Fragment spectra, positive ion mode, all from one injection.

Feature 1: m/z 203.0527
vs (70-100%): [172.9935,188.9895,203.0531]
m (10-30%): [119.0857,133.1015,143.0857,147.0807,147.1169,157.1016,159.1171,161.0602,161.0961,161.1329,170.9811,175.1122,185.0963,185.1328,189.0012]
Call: Low-mass fragments fit 143.0857 C11H11+. No confident formula. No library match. Retention 118 s.

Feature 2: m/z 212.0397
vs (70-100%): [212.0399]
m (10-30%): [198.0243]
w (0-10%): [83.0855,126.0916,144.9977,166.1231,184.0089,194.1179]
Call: No confident formula. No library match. Retention 206 s.

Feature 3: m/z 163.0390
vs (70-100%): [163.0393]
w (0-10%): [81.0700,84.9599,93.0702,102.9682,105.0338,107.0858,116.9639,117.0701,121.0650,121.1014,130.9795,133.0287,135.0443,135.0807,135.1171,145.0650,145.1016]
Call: Ion formula C9H7O3+; adduct and structure open. Retention 567 s.

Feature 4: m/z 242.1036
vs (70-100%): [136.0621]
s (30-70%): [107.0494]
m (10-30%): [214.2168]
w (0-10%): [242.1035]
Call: Formula candidates: C12H12N5O+ (score 0.70, explains 47%). The first would be C12H11N5O as [M+H]+. If C12H12N5O+: fragment formulas: 136.0621 C5H6N5+, 107.0494 C7H7O+. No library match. Retention 602 s.

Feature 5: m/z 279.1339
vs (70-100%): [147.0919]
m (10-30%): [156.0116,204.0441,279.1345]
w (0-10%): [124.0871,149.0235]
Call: [M+H]+ of C14H18N2O4, probably alpha-ribazole, Cc1cc2ncn(C3OC(CO)C(O)C3O)c2cc1C. Class: Nucleoside and nucleotide analogues. Estimated probability 0.74. Retention 656 s.
Ranked candidates for C14H18N2O4 [M+H]+: alpha-ribazole, Cc1cc2ncn(C3OC(CO)C(O)C3O)c2cc1C (0.74); not listed (0.26)
Assigned peaks: 279.1345: C14H19N2O4+ (precursor); 149.0235: C8H5O3+ loss of C6H14N2O; 147.0919: C9H11N2+ (*n1cnc2cc(C)c(C)cc21)

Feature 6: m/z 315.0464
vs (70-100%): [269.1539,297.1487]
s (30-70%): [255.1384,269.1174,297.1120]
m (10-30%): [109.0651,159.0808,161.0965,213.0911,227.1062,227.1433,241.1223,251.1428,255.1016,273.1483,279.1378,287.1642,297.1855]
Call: Low-mass fragments fit 109.0651 C7H9O+. No confident formula. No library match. Retention 800 s.

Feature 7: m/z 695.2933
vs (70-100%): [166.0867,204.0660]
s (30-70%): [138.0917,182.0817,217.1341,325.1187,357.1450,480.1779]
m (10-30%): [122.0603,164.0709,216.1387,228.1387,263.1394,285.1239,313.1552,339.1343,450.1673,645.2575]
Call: Likely formula C35H42N4O11 ([M+H]+, ion C35H43N4O11+). Estimated probability 0.85. Retention 818 s.
Ranked candidates for C35H42N4O11 [M+H]+: COC(=O)C1C(=O)c2c([nH]c(Cc3[nH]c(C=O)c(C)c3CCO)c2C)C1c1[nH]c(CC2NC(=O)C(C(O)CO)=C2CO)c(C)c1CCC(=O)O (in silico) (0.11); not listed (0.89)
Assigned peaks: 645.2575: C34H37N4O9+ loss of CH6O2; 480.1779: C25H26N3O7+; 450.1673: C24H24N3O6+; 357.1450: C19H21N2O5+; 339.1343: C19H19N2O4+; 325.1187: C18H17N2O4+; 313.1552: C18H21N2O3+; 285.1239: C16H17N2O3+; 263.1394: C14H19N2O3+; 228.1387: C15H18NO+; 217.1341: C13H17N2O+; 216.1387: C14H18NO+; 204.0660: C11H10NO3+; 182.0817: C9H12NO3+; 166.0867: C9H12NO2+; 164.0709: C9H10NO2+; 138.0917: C8H12NO+; 122.0603: C7H8NO+

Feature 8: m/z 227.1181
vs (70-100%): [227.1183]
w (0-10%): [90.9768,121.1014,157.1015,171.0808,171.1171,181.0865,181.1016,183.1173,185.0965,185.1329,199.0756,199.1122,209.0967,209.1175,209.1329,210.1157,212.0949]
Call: Tentative composition C14H15N2O+. Retention 818 s.

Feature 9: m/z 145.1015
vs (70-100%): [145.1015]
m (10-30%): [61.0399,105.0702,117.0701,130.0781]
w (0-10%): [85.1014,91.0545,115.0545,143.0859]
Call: Ion formula C11H13+; adduct and structure open. Estimated probability 1.00. Retention 869 s.
Assigned peaks: 145.1015: C11H13+ (precursor); 130.0781: C10H10+•; 117.0701: C9H9+ loss of C2H4; 115.0545: C9H7+ loss of C2H6; 105.0702: C8H9+ loss of C3H4; 91.0545: C7H7+ loss of C4H6

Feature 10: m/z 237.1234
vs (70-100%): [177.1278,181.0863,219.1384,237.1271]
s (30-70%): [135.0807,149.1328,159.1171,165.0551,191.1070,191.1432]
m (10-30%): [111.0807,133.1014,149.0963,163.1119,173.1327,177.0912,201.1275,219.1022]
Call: Tentative composition C12H17N2O3+. Estimated probability 0.68. Retention 889 s.
Ranked candidates for C12H16N2O3 [M+H]+: Hexobarbital, CN1C(=O)NC(=O)C(C)(C2=CCCCC2)C1=O (0.33); Cyclobarbital, CCC1(C2=CCCCC2)C(=O)NC(=O)NC1=O (0.20); not listed (0.47)
Assigned peaks: 181.0863: C10H13O3+ loss of C2H4N2; 177.0912: C11H13O2+ loss of CH4N2O; 165.0551: C9H9O3+ loss of C3H8N2; 163.1119: C11H15O+ loss of CH2N2O2; 149.1328: C11H17+ loss of CN2O3; 149.0963: C10H13O+ loss of C2H4N2O2; 135.0807: C9H11O+ loss of C3H6N2O2; 133.1014: C10H13+ loss of C2H4N2O3; 111.0807: C7H11O+ loss of C5H6N2O2

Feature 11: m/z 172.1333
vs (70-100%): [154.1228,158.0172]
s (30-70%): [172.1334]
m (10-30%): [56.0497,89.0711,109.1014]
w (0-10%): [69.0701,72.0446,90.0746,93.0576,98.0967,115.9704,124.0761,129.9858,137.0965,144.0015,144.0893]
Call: [M+H]+ of C9H17NO2, probably gabapentin, NCC1(CC(=O)O)CCCCC1. Class: Carboxylic acids and derivatives. Estimated probability 0.78. Retention 893 s.
Ranked candidates for C9H17NO2 [M+H]+: gabapentin, NCC1(CC(=O)O)CCCCC1 (0.78); not listed (0.22)
Assigned peaks: 172.1334: C9H18NO2+ (precursor); 154.1228: C9H16NO+ loss of H2O; 137.0965: C9H13O+ loss of H2O + NH3; 124.0761: C7H10NO+ loss of C2H8O; 109.1014: C8H13+ loss of CH5NO2; 98.0967: C6H12N+ loss of C3H6O2; 72.0446: C3H6NO+ loss of C6H12O; 69.0701: C5H9+ loss of C4H9NO2; 56.0497: C3H6N+ loss of C6H12O2

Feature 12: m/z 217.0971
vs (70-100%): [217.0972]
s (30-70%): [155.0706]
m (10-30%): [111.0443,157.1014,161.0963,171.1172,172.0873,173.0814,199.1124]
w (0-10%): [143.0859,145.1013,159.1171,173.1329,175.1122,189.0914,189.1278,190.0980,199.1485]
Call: Low-mass fragments fit 172.0873 C10H10N3+, 145.1013 C11H13+, 143.0859 C11H11+, 111.0443 C6H7O2+. No confident formula. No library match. Retention 918 s.

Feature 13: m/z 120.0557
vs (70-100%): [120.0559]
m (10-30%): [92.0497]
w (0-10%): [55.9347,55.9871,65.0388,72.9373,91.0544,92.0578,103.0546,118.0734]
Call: Ion formula C6H6N3+; adduct and structure open. Retention 923 s.

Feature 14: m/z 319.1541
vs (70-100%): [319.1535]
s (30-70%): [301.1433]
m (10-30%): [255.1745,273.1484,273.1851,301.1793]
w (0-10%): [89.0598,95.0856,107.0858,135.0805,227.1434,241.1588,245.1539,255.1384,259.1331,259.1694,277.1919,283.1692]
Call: Likely formula C18H22O5 ([M+H]+, ion C18H23O5+). Estimated probability 0.84. Retention 951 s.
Assigned peaks: 319.1535: C18H23O5+ (precursor); 301.1433: C18H21O4+ loss of H2O; 273.1484: C17H21O3+ loss of CH2O2; 259.1331: C16H19O3+ loss of C2H4O2; 255.1384: C17H19O2+ loss of CH2O2 + H2O; 245.1539: C16H21O2+ loss of C2H2O3; 241.1588: C17H21O+ loss of CH2O4; 227.1434: C16H19O+ loss of C2H4O4; 135.0805: C9H11O+ loss of C9H12O4; 107.0858: C8H11+; 95.0856: C7H11+

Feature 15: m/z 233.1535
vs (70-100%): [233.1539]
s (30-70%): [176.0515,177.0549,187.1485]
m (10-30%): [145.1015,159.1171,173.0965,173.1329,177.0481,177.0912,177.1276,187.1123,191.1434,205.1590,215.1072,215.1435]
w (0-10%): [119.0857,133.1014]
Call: Ion formula C15H21O2+; adduct and structure open. Estimated probability 1.00. Retention 1046 s.
Assigned peaks: 233.1539: C15H21O2+ (precursor); 215.1435: C15H19O+ loss of H2O; 205.1590: C14H21O+ loss of CO; 191.1434: C13H19O+ loss of C2H2O; 187.1485: C14H19+ loss of CH2O2; 187.1123: C13H15O+ loss of C2H6O; 177.1276: C12H17O+ loss of C3H4O; 177.0912: C11H13O2+ loss of C4H8; 173.1329: C13H17+ loss of C2H4O2; 173.0965: C12H13O+ loss of C3H8O; 159.1171: C12H15+ loss of C3H6O2; 145.1015: C11H13+ loss of C4H8O2; 133.1014: C10H13+ loss of C5H8O2; 119.0857: C9H11+ loss of C6H10O2

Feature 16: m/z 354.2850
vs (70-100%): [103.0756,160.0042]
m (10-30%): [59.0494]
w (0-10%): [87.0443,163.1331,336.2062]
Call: Likely formula C17H36O6 ([M+NH4]+, ion C17H40NO6+). Class: Organooxygen compounds. A better scan would help confirm this. Estimated probability 0.88. Retention 1108 s.
Ranked candidates for C17H36O6 [M+NH4]+: CCCCOCCOCCOCOCCOCCOCCCC (0.38); not listed (0.62)
Assigned peaks: 163.1331: C8H19O3+ loss of C9H21NO3; 103.0756: C5H11O2+; 87.0443: C4H7O2+; 59.0494: C3H7O+

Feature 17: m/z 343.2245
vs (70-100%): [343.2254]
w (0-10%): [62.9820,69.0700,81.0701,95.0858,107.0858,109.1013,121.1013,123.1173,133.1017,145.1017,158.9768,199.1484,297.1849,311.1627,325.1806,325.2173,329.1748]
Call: Tentative composition C20H32NaO3+. Estimated probability 0.57. Retention 1124 s.
Assigned peaks: 343.2254: C20H32NaO3+ (precursor); 199.1484: C15H19+ loss of C5H13NaO3; 145.1017: C11H13+ loss of C9H19NaO3; 133.1017: C10H13+; 123.1173: C9H15+; 121.1013: C9H13+; 109.1013: C8H13+; 107.0858: C8H11+; 95.0858: C7H11+; 81.0701: C6H9+; 69.0700: C5H9+

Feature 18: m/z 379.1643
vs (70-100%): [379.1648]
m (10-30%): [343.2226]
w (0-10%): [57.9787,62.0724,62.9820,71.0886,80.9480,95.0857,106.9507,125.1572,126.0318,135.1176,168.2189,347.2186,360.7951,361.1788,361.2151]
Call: Low-mass fragments fit 135.1176 C10H15+, 95.0857 C7H11+. No confident formula. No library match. Retention 1213 s.

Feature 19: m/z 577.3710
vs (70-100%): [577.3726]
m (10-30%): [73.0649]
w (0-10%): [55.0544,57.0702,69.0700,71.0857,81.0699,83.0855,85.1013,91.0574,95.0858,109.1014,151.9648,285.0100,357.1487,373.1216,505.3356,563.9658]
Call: Likely formula C28H58O9 ([M+K]+, ion C28H58KO9+). This ion alone may not settle the call. Estimated probability 0.75. Retention 1247 s.
Assigned peaks: 577.3726: C28H58KO9+ (precursor); 109.1014: C8H13+; 95.0858: C7H11+; 85.1013: C6H13+; 83.0855: C6H11+; 81.0699: C6H9+; 73.0649: C4H9O+; 71.0857: C5H11+; 69.0700: C5H9+; 57.0702: C4H9+; 55.0544: C4H7+

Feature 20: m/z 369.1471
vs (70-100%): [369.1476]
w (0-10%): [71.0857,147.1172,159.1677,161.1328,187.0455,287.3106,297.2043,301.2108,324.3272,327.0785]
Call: Low-mass fragments fit 161.1328 C12H17+, 147.1172 C11H15+, 71.0857 C5H11+. No confident formula. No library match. Retention 1318 s.

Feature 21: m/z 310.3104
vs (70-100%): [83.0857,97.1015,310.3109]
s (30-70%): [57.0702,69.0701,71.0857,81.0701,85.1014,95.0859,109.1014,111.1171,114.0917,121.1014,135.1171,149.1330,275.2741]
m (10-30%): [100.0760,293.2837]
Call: Ion formula C20H40NO+; adduct and structure open. Estimated probability 0.99. Retention 1352 s.
Assigned peaks: 310.3109: C20H40NO+ (precursor); 293.2837: C20H37O+ loss of NH3; 275.2741: C20H35+ loss of H2O + NH3; 149.1330: C11H17+ loss of C9H23NO; 135.1171: C10H15+ loss of C10H25NO; 121.1014: C9H13+ loss of C11H27NO; 114.0917: C6H12NO+ loss of C14H28; 111.1171: C8H15+ loss of C12H25NO; 109.1014: C8H13+; 100.0760: C5H10NO+; 97.1015: C7H13+; 95.0859: C7H11+; 85.1014: C6H13+; 83.0857: C6H11+; 81.0701: C6H9+; 71.0857: C5H11+; 69.0701: C5H9+; 57.0702: C4H9+

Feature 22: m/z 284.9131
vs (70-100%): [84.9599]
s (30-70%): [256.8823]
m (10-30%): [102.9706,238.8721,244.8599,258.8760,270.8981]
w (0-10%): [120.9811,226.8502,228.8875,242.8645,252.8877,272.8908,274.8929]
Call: Likely inorganic or metal-containing ion. Estimated probability 0.80. Retention 1520 s.

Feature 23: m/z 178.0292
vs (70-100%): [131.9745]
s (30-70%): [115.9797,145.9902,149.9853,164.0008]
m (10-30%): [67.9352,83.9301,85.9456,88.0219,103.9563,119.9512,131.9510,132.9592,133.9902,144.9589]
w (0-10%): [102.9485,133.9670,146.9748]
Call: Likely inorganic or metal-containing ion. Estimated probability 0.80. Retention 1532 s.

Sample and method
Instrument: Q Exactive HF
Preparation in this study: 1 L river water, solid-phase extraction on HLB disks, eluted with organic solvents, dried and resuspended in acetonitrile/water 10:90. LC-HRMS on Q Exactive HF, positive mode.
Sample metadata: extract: solid-phase extraction (HLB disk), acetonitrile/water 10:90; method: LC-HRMS Q Exactive HF, positive mode; setting: river, Luxembourg monitoring; material: river surface water
Study: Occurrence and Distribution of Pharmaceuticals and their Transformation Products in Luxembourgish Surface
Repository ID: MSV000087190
